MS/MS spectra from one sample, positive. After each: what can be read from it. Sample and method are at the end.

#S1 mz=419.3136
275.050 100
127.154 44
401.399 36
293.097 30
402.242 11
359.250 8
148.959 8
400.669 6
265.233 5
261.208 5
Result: Best ion formula, uncertain: C26H43O4+. This scan alone may not settle the call. Much of the strong signal is not assigned to this ion. It comes off at 76.2 min.

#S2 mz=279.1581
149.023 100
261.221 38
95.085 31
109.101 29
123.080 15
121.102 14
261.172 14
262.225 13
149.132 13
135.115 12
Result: Likely formula C16H22O4 ([M+H]+, ion C16H23O4+). It comes off at 76.8 min.
Chance of each structure for C16H22O4 [M+H]+: 20% Dibutyl phthalate, CCCCOC(=O)c1ccccc1C(=O)OCCCC | 11% Diisobutyl phthalate, CC(C)COC(=O)c1ccccc1C(=O)OCC(C)C | 6% MEHP, CCCCC(CC)COC(=O)c1ccccc1C(=O)O | 4% Octyl hydrogen phthalate, CCCCCCCCOC(=O)c1ccccc1C(=O)O | 59% none of these
Assigned peaks: 95.085: C7H11+ | 109.101: C8H13+ | 121.102: C9H13+ | 123.080: C8H11O+ | 149.023: C8H5O3+ | 149.132: C11H17+

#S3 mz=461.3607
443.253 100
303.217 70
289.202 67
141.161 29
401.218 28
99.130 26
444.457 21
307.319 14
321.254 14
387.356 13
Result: Best ion formula, uncertain: C29H49O4+. This scan alone may not settle the call. Much of the strong signal is not assigned to this ion. It comes off at 76.1 min.

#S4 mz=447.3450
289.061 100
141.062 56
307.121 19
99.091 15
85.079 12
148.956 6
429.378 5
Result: Best ion formula, uncertain: C28H47O4+. Another ion of the same compound would help confirm this. Much of the strong signal is not assigned to this ion. It comes off at 76.4 min.

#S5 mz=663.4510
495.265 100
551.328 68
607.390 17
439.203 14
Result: Likely Tris(2,4-di-tert-butylphenyl)phosphate, CC(C)(C)c1ccc(OP(=O)(Oc2ccc(C(C)(C)C)cc2C(C)(C)C)Oc2ccc(C(C)(C)C)cc2C(C)(C)C)c(C(C)(C)C)c1 (C42H63O4P, [M+H]+). It comes off at 76.6 min.
Chance of each structure for C42H63O4P [M+H]+: 80% Tris(2,4-di-tert-butylphenyl)phosphate, CC(C)(C)c1ccc(OP(=O)(Oc2ccc(C(C)(C)C)cc2C(C)(C)C)Oc2ccc(C(C)(C)C)cc2C(C)(C)C)c(C(C)(C)C)c1 | 4% tris(3,5-ditert-butylphenyl) phosphate, CC(C)(C)c1cc(OP(=O)(Oc2cc(C(C)(C)C)cc(C(C)(C)C)c2)Oc2cc(C(C)(C)C)cc(C(C)(C)C)c2)cc(C(C)(C)C)c1 | 16% none of these
Assigned peaks: 439.203: C26H32O4P+ | 495.265: C30H40O4P+ | 551.328: C34H48O4P+ | 607.390: C38H56O4P+ (loss of C4H8)

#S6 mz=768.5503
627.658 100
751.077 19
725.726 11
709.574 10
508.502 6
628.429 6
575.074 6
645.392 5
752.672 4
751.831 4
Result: Best ion formula, uncertain: C43H79NO8P+. Much of the strong signal is not assigned to this ion. It comes off at 75.7 min.

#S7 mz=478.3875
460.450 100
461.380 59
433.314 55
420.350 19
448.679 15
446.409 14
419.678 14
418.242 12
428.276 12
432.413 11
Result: Best ion formula, uncertain: C29H52NO4+. It comes off at 75.1 min.

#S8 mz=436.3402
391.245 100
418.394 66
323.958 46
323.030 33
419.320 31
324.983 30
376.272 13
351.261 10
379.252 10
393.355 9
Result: Best ion formula, uncertain: C26H46NO4+. Much of the strong signal is not assigned to this ion. It comes off at 75.4 min.

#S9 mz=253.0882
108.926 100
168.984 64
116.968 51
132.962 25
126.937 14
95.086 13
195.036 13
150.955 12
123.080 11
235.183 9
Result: Low-mass fragments fit 95.086 C7H11+. No formula scored well. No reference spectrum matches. It comes off at 75.9 min.

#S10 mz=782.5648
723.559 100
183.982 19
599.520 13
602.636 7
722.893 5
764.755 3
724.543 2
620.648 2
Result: The ion is C42H82NNaO8P+. This scan alone may not settle the call. It comes off at 76.2 min.

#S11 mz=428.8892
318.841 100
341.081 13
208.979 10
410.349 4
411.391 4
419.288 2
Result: The ion is C9H16Cl6O4P+. This scan alone may not settle the call. It comes off at 76.3 min.

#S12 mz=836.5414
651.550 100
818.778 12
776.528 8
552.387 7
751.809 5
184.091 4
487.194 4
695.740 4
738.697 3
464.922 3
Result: Likely formula C46H78NO10P ([M+H]+, ion C46H79NO10P+). Likely class: Glycerophospholipids. This scan alone may not settle the call. It comes off at 76.3 min.
Assigned peaks: 552.387: C31H54NO7+

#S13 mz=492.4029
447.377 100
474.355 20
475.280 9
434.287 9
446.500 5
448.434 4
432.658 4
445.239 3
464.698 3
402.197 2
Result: Best ion formula, uncertain: C30H54NO4+. This scan alone may not settle the call. Much of the strong signal is not assigned to this ion. It comes off at 75.8 min.

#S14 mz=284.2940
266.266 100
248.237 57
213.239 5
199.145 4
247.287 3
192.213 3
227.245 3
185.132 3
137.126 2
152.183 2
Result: Best ion formula, uncertain: C18H38NO+. It comes off at 75.5 min.

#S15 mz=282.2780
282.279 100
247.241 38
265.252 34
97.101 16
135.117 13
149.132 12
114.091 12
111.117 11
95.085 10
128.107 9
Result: Tentatively the lipid FA 18:1 amide (C18H35NO, [M+H]+). It comes off at 75.2 min.
Assigned peaks: 95.085: C7H11+ | 97.101: C7H13+ | 111.117: C8H15+ | 114.091: C6H12NO+ | 128.107: C7H14NO+ | 135.117: C10H15+ | 149.132: C11H17+ | 247.241: C18H31+ (loss of H2O + NH3) | 265.252: C18H33O+ (loss of NH3) | 282.279: C18H36NO+ (precursor)

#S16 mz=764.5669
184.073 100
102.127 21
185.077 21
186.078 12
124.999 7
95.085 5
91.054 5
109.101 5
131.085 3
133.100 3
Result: Low-mass fragments fit 102.127 C6H16N+, 95.085 C7H11+. No formula scored well. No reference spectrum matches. It comes off at 75.5 min.

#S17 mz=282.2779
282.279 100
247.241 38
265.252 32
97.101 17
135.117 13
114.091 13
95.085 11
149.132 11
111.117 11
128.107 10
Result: Tentatively the lipid FA 18:1 amide (C18H35NO, [M+H]+). It comes off at 76.3 min.
Assigned peaks: 95.085: C7H11+ | 97.101: C7H13+ | 111.117: C8H15+ | 114.091: C6H12NO+ | 128.107: C7H14NO+ | 135.117: C10H15+ | 149.132: C11H17+ | 247.241: C18H31+ (loss of H2O + NH3) | 265.252: C18H33O+ (loss of NH3) | 282.279: C18H36NO+ (precursor)

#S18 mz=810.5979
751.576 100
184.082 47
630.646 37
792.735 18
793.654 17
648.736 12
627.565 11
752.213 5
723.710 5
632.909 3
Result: Best ion formula, uncertain: C46H85NO8P+. It comes off at 75.7 min.

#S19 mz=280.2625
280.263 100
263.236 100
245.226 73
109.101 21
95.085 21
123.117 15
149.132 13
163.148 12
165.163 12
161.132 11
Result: Probably FA 18:2 amide, C18H33NO, as [M+H]+. It comes off at 76.4 min.
Assigned peaks: 95.085: C7H11+ | 109.101: C8H13+ | 123.117: C9H15+ | 149.132: C11H17+ | 163.148: C12H19+ | 165.163: C12H21+ | 245.226: C18H29+ (loss of H2O + NH3) | 263.236: C18H31O+ (loss of NH3) | 280.263: C18H34NO+ (precursor)

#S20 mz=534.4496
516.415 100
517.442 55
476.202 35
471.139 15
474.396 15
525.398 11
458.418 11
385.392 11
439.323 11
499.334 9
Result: Best ion formula, uncertain: C33H60NO4+. It comes off at 75.0 min.

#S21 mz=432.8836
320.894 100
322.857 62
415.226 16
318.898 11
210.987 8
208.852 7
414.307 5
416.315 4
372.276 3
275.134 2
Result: Reads as inorganic or metal-containing ion. This scan alone may not settle the call. It comes off at 75.5 min.

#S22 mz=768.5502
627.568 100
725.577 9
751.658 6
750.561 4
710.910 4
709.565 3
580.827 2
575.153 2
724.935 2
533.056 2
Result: Best ion formula, uncertain: C43H79NO8P+. It comes off at 76.8 min.
Assigned peaks: 627.568: C42H75O3+

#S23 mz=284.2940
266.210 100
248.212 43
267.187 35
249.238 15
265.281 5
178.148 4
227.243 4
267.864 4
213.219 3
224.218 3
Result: Best ion formula, uncertain: C18H38NO+. It comes off at 76.6 min.

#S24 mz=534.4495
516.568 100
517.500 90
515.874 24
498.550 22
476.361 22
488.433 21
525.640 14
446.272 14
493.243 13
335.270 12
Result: Best ion formula, uncertain: C33H60NO4+. This scan alone may not settle the call. Much of the strong signal is not assigned to this ion. It comes off at 76.1 min.

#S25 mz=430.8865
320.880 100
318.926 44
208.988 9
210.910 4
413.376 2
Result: Reads as inorganic or metal-containing ion. This scan alone may not settle the call. It comes off at 76.0 min.

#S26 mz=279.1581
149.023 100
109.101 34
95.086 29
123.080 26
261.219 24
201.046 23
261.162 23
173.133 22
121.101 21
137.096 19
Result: Likely formula C16H22O4 ([M+H]+, ion C16H23O4+). Likely class: Benzene and substituted derivatives. It comes off at 75.3 min.
Chance of each structure for C16H22O4 [M+H]+: 9% Dibutyl phthalate, CCCCOC(=O)c1ccccc1C(=O)OCCCC | 3% Octyl hydrogen phthalate, CCCCCCCCOC(=O)c1ccccc1C(=O)O | 88% none of these
Assigned peaks: 95.086: C7H11+ | 109.101: C8H13+ | 121.101: C9H13+ | 123.080: C8H11O+ | 137.096: C9H13O+ | 149.023: C8H5O3+ | 173.133: C13H17+

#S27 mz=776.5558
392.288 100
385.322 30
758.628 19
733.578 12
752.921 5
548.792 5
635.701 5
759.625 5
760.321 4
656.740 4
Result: Best ion formula, uncertain: C45H79NO7P+. This scan alone may not settle the call. It comes off at 76.1 min.

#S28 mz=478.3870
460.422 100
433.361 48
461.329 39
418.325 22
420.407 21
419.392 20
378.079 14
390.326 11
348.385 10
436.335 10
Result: Best ion formula, uncertain: C29H52NO4+. This scan alone may not settle the call. Much of the strong signal is not assigned to this ion. It comes off at 76.2 min.

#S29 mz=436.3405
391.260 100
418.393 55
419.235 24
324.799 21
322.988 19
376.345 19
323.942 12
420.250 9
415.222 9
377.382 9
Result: Best ion formula, uncertain: C26H46NO4+. Much of the strong signal is not assigned to this ion. It comes off at 76.6 min.

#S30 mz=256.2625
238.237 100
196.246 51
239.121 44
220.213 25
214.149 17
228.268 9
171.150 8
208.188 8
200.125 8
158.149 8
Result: Best ion formula, uncertain: C16H34NO+. Much of the strong signal is not assigned to this ion. It comes off at 75.8 min.

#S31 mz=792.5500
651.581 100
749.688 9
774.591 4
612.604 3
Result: Best ion formula, uncertain: C45H79NO8P+. It comes off at 76.4 min.

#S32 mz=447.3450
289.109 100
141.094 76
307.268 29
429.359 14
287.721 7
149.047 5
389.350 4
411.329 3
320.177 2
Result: Best ion formula, uncertain: C28H47O4+. This scan alone may not settle the call. Much of the strong signal is not assigned to this ion. It comes off at 75.2 min.

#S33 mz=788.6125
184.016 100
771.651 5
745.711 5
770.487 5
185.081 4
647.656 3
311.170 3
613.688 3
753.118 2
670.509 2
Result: Probably PC 36:1, C44H86NO8P, as [M+H]+. It comes off at 76.5 min.
Assigned peaks: 184.016: C7H7NO3P+

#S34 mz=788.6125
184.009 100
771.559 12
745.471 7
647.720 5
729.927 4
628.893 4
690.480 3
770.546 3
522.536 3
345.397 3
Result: Best ion formula, uncertain: C44H87NO8P+. It comes off at 75.3 min.

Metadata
Species: Mus musculus
Acquired on: LTQ Orbitrap Velos
Method: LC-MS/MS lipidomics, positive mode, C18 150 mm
Extract: MPLEx chloroform/methanol, lipid phase
Material: brain cortex
Treatment: mock (PBS)
Strain: C57BL/6J
Time: 4 days
Title: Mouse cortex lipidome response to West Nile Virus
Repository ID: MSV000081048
